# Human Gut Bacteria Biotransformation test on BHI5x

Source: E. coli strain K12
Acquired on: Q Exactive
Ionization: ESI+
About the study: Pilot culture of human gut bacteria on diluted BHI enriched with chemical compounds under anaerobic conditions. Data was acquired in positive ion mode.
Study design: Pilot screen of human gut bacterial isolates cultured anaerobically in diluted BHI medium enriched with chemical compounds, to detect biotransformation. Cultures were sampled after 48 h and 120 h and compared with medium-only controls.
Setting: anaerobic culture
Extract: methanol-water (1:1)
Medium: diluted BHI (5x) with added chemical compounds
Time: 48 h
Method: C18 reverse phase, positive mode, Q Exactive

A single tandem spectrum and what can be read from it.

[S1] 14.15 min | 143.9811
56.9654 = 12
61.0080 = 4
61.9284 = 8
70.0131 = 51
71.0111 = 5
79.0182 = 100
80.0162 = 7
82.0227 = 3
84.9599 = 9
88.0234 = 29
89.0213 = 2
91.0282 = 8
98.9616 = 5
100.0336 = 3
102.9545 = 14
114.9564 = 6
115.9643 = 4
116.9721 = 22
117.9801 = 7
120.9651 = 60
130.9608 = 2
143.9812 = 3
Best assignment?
Reads as inorganic or metal-containing ion. This scan alone may not settle the call. (p = 0.78)
